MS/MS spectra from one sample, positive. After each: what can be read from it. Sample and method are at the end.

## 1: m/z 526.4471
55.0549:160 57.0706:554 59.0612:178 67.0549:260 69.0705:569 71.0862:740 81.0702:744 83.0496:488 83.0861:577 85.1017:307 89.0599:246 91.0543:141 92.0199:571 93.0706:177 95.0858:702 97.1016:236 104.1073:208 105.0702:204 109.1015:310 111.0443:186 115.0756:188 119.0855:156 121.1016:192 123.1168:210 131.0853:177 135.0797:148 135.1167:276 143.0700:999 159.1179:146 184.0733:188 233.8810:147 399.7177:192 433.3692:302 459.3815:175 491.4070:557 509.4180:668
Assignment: Tentative composition C31H60NO5+. Confidence 0.74. Elutes at 490 s.
Peak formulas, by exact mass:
  55.0549 C4H7+
  57.0706 C4H9+
  67.0549 C5H7+
  69.0705 C5H9+
  71.0862 C5H11+
  81.0702 C6H9+
  83.0496 C5H7O+
  83.0861 C6H11+
  85.1017 C6H13+
  91.0543 C7H7+
  93.0706 C7H9+
  95.0858 C7H11+
  97.1016 C7H13+
  105.0702 C8H9+
  109.1015 C8H13+
  111.0443 C6H7O2+
  115.0756 C6H11O2+
  119.0855 C9H11+
  121.1016 C9H13+
  123.1168 C9H15+
  131.0853 C10H11+
  135.1167 C10H15+
  143.0700 C7H11O3+
  159.1179 C12H15+
  184.0733 C9H12O4+•
  433.3692 C28H49O3+

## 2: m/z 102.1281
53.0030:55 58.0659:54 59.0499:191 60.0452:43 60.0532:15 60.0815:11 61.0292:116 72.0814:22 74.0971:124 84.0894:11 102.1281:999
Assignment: Tentative composition C6H16N+. Elutes at 485 s.

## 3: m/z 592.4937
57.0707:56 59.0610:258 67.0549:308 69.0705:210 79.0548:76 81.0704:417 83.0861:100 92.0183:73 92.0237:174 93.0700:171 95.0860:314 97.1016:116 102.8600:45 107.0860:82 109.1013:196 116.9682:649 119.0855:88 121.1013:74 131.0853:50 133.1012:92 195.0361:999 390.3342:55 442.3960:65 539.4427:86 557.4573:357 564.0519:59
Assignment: Neutral losses: H2O + NH3 to 557.4573. Small ions: 133.1012 C10H13+, 121.1013 C9H13+, 119.0855 C9H11+, 109.1013 C8H13+, 107.0860 C8H11+, 97.1016 C7H13+, 95.0860 C7H11+, 93.0700 C7H9+, 83.0861 C6H11+, 81.0704 C6H9+, 79.0548 C6H7+, 69.0705 C5H9+, 67.0549 C5H7+, 59.0610 C2H7N2+. Elutes at 487 s.

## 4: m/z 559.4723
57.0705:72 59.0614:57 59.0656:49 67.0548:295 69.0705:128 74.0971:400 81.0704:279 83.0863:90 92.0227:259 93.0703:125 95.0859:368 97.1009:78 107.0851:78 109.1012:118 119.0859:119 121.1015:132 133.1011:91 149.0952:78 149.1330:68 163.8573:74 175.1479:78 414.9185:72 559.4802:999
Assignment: Small ions: 149.1330 C11H17+, 133.1011 C10H13+, 121.1015 C9H13+, 119.0859 C9H11+, 109.1012 C8H13+, 97.1009 C7H13+, 95.0859 C7H11+, 93.0703 C7H9+, 83.0863 C6H11+, 81.0704 C6H9+, 74.0971 C4H12N+, 69.0705 C5H9+, 67.0548 C5H7+, 57.0705 C4H9+. Elutes at 494 s.

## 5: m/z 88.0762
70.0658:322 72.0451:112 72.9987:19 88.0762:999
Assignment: Ion C4H10NO+, likely [M+H]+ of C4H9NO; structure open. Confidence 0.83. Elutes at 485 s.
Peak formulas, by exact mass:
  70.0658 C4H8N+
  72.0451 C3H6NO+
  88.0762 precursor

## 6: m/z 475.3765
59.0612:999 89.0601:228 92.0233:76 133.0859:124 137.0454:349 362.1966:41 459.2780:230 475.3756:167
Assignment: Tentative composition C30H51O4+. Another ion of the same compound would help confirm this. Some main peaks are unassigned, so the spectrum may be mixed. Elutes at 484 s.

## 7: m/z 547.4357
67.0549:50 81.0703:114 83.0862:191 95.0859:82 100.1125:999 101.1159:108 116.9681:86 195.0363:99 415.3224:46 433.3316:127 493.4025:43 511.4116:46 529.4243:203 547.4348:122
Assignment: Small ions: 100.1125 C6H14N+, 95.0859 C7H11+, 83.0862 C6H11+, 81.0703 C6H9+, 67.0549 C5H7+. Elutes at 487 s.

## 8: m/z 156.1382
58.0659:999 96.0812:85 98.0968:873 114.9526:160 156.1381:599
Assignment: Tentatively Triacetonamine, CC1(C)CC(=O)CC(C)(C)N1 (C9H17NO, [M+H]+). Confidence 0.66. Elutes at 490 s.
Candidates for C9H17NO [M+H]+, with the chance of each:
  Triacetonamine, CC1(C)CC(=O)CC(C)(C)N1: 0.66
  other: 0.34
Peak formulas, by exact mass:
  58.0659 C3H8N+
  96.0812 C6H10N+
  98.0968 C6H12N+
  156.1381 precursor

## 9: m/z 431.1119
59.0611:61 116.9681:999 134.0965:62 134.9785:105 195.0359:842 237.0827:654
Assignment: Small ions: 134.0965 C9H12N+, 59.0611 C2H7N2+. Elutes at 492 s.

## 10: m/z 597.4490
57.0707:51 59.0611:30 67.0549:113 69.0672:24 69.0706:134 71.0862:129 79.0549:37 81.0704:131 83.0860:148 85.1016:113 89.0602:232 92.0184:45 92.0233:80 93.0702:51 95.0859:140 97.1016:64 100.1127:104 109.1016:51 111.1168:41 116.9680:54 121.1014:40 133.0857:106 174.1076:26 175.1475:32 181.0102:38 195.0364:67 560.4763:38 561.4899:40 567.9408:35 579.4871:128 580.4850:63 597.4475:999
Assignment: Tentative composition C36H62NaO5+. Another ion of the same compound would help confirm this. Confidence 0.82. Elutes at 484 s.
Peak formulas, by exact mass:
  57.0707 C4H9+
  67.0549 C5H7+
  69.0706 C5H9+
  71.0862 C5H11+
  79.0549 C6H7+
  81.0704 C6H9+
  83.0860 C6H11+
  85.1016 C6H13+
  93.0702 C7H9+
  95.0859 C7H11+
  97.1016 C7H13+
  109.1016 C8H13+
  111.1168 C8H15+
  121.1014 C9H13+
  597.4475 precursor

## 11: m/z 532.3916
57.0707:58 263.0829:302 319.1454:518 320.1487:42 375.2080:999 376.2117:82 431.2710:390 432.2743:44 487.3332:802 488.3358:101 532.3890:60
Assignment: The ion is C32H55NO3P+. Elutes at 495 s.

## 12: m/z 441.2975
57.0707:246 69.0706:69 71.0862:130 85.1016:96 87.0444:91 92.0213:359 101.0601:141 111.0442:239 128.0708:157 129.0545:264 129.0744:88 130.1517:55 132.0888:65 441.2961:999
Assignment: Small ions: 129.0545 C6H9O3+, 128.0708 C6H10NO2+, 111.0442 C6H7O2+, 101.0601 C5H9O2+, 87.0444 C4H7O2+, 85.1016 C6H13+, 71.0862 C5H11+, 69.0706 C5H9+. Elutes at 494 s.

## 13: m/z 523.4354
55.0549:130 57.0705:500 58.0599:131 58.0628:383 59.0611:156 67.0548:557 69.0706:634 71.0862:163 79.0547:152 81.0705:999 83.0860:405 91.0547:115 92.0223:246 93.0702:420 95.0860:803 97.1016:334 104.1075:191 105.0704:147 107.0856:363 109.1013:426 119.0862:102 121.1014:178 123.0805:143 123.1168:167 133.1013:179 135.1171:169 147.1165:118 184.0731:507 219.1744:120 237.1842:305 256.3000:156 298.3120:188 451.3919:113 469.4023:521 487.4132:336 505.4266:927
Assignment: Neutral losses: H2O to 505.4266. Small ions: 135.1171 C10H15+, 133.1013 C10H13+, 123.1168 C9H15+, 123.0805 C8H11O+, 121.1014 C9H13+, 119.0862 C9H11+, 109.1013 C8H13+, 107.0856 C8H11+, 105.0704 C8H9+, 104.1075 C5H14NO+, 97.1016 C7H13+, 95.0860 C7H11+, 93.0702 C7H9+, 91.0547 C7H7+, 83.0860 C6H11+, 81.0705 C6H9+, 79.0547 C6H7+, 71.0862 C5H11+, 69.0706 C5H9+, 67.0548 C5H7+, 57.0705 C4H9+, 55.0549 C4H7+. Elutes at 489 s.

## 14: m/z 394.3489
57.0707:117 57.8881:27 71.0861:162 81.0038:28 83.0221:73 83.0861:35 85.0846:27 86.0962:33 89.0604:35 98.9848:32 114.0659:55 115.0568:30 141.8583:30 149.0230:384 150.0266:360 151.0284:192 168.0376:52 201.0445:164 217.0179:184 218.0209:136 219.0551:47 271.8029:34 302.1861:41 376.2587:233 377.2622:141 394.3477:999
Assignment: Small ions: 89.0604 C4H9O2+, 86.0962 C5H12N+, 83.0861 C6H11+, 71.0861 C5H11+. Elutes at 487 s.

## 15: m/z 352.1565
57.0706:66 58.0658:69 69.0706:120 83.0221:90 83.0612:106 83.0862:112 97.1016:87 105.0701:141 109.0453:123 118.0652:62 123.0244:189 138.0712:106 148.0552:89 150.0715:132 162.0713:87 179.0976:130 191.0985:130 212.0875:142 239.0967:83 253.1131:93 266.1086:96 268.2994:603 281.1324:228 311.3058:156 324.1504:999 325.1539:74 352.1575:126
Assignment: Small ions: 118.0652 C8H8N+, 105.0701 C8H9+, 97.1016 C7H13+, 83.0862 C6H11+, 83.0612 C4H7N2+, 69.0706 C5H9+, 58.0658 C3H8N+, 57.0706 C4H9+. Elutes at 486 s.

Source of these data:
Sample origin: Homo sapiens
MS platform: Q-Exactive MS
Study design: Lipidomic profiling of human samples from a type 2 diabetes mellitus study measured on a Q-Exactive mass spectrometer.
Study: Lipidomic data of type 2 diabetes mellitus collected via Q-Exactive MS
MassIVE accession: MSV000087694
